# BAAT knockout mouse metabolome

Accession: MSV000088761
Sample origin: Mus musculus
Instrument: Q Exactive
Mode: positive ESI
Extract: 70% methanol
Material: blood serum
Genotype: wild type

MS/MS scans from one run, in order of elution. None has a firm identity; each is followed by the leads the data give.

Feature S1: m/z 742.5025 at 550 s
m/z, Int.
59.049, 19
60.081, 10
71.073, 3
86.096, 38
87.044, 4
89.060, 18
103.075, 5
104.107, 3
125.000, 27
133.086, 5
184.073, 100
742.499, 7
A weak lead: PC 32:4;O, C40H72NO9P, [M+H]+.
Assigned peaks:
  59.049 C3H7O+
  60.081 C3H10N+
  86.096 C5H12N+
  103.075 C5H11O2+
  125.000 C2H6O4P+
  184.073 C5H15NO4P+
  742.499 precursor

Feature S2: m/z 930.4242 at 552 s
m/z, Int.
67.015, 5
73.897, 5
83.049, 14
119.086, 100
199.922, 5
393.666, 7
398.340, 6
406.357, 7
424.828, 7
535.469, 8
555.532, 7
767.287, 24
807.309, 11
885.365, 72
Precursor loses C2H7N to 885.365. Low-mass fragments fit 119.086 C9H11+, 83.049 C5H7O+.

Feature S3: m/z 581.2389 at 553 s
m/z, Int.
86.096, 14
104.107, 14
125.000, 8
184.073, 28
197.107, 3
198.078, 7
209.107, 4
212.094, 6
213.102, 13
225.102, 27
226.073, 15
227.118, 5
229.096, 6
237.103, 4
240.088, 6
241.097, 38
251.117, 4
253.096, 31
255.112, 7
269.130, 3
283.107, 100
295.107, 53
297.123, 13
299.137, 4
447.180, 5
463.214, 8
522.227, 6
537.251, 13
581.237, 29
Low-mass fragments fit 104.107 C5H14NO+, 86.096 C5H12N+.
